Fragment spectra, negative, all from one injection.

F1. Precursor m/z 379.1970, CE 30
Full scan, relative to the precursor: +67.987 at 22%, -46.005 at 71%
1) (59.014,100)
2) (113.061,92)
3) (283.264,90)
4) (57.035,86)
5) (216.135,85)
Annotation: Tentative composition C17H31O9-. This ion alone may not settle the call. Estimated probability 0.88. tR 15.2 min.
Peaks: m/z 57.035 C3H5O-; m/z 59.014 C2H3O2-; m/z 113.061 C6H9O2-

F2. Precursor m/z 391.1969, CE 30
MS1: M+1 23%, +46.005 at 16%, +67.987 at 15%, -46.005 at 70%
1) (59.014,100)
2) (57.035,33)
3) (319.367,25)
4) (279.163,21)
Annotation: Tentative composition C18H31O9-. This scan alone may not settle the call. Estimated probability 0.79. tR 15.2 min.
Peaks: m/z 57.035 C3H5O-; m/z 59.014 C2H3O2-

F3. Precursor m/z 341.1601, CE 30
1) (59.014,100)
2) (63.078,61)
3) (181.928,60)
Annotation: Tentative composition C17H25O7-. The spectrum may be mixed. tR 15.2 min.

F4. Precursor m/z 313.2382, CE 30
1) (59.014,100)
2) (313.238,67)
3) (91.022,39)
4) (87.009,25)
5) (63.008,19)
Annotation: Tentative composition C18H33O4-. Estimated probability 0.57. The spectrum may be mixed. tR 15.2 min.
Peaks: m/z 59.014 C2H3O2-; m/z 87.009 C3H3O3-; m/z 313.238 C18H33O4- (precursor)

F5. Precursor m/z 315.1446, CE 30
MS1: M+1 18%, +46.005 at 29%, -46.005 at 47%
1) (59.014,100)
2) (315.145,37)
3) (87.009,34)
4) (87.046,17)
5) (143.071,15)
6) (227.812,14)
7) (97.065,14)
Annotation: Ion formula C15H23O7-; adduct and structure open. This scan alone may not settle the call. Estimated probability 0.93. tR 15.2 min.
Peaks: m/z 59.014 C2H3O2-; m/z 87.009 C3H3O3-; m/z 87.046 C4H7O2-; m/z 97.065 C6H9O-; m/z 143.071 C7H11O3-; m/z 315.145 C15H23O7- (precursor)

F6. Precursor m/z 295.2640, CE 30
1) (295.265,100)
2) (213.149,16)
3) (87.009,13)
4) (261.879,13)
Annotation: Tentative composition C19H35O2-. This ion alone may not settle the call. The spectrum may be mixed. tR 15.2 min.

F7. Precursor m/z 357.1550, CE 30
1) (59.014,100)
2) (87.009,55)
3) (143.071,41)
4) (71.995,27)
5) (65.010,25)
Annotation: Tentative composition C17H25O8-. Estimated probability 0.89. The spectrum may be mixed. tR 15.2 min.
Peaks: m/z 59.014 C2H3O2-; m/z 87.009 C3H3O3-; m/z 143.071 C7H11O3-

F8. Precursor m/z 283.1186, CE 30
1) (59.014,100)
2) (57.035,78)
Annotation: Tentative composition C14H19O6-. Estimated probability 0.67. The spectrum may be mixed. tR 15.2 min.
Peaks: m/z 57.035 C3H5O-; m/z 59.014 C2H3O2-

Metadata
Organism or sample type: Caenorhabditis elegans
MS platform: Thermo Orbitrap ID-X Tribrid
Method: negative mode lipidomics, C18
Time: day 1 adult
Medium: NGM plates with OP50, 51 mM NaCl
Genotype: wild type
Material: whole worms (day 1 adults)
Run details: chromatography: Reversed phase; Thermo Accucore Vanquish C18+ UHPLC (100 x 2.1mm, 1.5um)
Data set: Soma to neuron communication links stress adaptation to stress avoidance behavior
